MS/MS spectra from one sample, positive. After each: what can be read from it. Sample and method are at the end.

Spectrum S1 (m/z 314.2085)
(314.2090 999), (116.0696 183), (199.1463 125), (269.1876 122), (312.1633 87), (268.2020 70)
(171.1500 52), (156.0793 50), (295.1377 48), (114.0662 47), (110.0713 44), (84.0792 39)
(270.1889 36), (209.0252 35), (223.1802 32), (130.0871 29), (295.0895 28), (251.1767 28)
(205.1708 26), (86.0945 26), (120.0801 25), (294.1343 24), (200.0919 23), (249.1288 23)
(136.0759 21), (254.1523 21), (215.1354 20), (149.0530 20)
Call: Precursor loses CH2O2 to 268.2020. Small ions: 136.0759 C8H10NO+, 120.0801 C8H10N+, 114.0662 C4H8N3O+, 110.0713 C5H8N3+. Often a marker: 110.0713 (histidine immonium); isomers are possible. RT 117 s.

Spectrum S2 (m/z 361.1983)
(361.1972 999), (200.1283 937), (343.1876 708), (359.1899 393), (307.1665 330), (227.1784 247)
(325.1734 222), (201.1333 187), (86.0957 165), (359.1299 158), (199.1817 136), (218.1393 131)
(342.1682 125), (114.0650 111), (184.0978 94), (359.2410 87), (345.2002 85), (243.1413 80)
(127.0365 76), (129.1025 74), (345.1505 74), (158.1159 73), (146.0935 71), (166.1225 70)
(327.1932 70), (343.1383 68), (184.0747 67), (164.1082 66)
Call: Ion formula probably C16H29N2O7+. This scan alone may not settle the call. RT 120 s.

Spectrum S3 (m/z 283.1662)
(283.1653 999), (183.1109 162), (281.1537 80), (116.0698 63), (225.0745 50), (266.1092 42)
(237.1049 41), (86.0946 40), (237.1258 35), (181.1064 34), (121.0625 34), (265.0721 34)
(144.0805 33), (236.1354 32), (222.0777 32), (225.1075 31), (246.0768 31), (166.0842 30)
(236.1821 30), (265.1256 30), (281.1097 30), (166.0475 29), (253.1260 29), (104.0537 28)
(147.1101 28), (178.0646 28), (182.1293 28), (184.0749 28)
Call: Ion formula probably C14H23N2O4+. Another ion of the same compound would help confirm this. RT 117 s.

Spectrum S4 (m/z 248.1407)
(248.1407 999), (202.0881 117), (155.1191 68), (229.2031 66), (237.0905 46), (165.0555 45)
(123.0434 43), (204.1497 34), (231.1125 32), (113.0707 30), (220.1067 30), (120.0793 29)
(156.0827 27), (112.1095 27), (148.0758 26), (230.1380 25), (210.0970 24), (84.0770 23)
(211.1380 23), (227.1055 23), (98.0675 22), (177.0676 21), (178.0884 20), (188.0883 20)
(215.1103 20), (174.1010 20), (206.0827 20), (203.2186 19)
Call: Precursor loses NH3 to 231.1125, CO2 to 204.1497. Small ions: 113.0707 C5H9N2O+. RT 120 s.

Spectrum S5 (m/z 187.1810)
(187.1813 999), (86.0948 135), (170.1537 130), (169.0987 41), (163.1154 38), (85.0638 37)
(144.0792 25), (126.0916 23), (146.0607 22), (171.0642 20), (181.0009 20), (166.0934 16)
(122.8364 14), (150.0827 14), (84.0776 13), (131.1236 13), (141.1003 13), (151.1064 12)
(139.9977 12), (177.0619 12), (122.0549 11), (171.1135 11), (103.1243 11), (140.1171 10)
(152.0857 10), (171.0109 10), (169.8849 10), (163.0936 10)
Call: C10H23N2O+; most likely C10H22N2O as [M+H]+. No structure assigned. RT 115 s.

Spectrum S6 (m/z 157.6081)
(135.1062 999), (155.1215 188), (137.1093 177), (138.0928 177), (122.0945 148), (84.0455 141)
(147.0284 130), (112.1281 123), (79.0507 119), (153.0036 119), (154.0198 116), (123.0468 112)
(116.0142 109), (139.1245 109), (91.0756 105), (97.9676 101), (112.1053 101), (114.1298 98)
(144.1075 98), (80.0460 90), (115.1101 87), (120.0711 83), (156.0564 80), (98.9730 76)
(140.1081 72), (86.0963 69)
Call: Unknown. RT 119 s.

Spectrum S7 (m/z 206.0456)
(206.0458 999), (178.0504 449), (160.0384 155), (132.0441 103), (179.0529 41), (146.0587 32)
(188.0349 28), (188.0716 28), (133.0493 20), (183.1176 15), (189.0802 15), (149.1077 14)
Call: Ion formula C10H8NO4+; adduct and structure open. This scan alone may not settle the call. Confidence 0.98. RT 117 s.
Peak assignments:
  m/z 132.0441 C8H6NO+ (C2H2O3 lost)
  m/z 160.0384 C9H6NO2+ (CH2O2 lost)
  m/z 178.0504 C9H8NO3+ (CO lost)
  m/z 206.0458 precursor
Ranked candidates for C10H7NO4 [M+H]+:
  xanthurenic acid, O=C(O)c1cc(O)c2cccc(O)c2n1 (0.23)
  not listed (0.77)

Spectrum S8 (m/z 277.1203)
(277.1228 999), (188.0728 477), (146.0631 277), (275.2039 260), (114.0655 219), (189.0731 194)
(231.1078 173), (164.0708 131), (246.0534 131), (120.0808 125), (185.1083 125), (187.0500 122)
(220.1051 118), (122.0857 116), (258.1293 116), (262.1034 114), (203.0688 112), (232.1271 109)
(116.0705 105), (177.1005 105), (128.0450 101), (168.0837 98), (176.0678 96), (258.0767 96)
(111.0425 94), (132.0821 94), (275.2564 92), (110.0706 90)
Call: Small ions: 120.0808 C8H10N+, 116.0705 C5H10NO2+, 110.0706 C5H8N3+. Often a marker: 120.0808 (phenylalanine immonium), 110.0706 (histidine immonium); isomers are possible. RT 119 s.

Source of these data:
Species: Mus musculus
Acquired on: maXis
Study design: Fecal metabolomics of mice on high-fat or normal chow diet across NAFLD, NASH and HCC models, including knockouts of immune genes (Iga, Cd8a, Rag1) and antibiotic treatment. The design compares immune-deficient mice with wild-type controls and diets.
Sample: time: 6 months; genotype: Iga knockout; antibiotics: none; strain: C57Bl/6; method: reverse phase C18, ESI positive, maXis Impact HD; health: no IgA; extract: ethanol-water (9:1); material: feces; treatment: normal chow diet
Title: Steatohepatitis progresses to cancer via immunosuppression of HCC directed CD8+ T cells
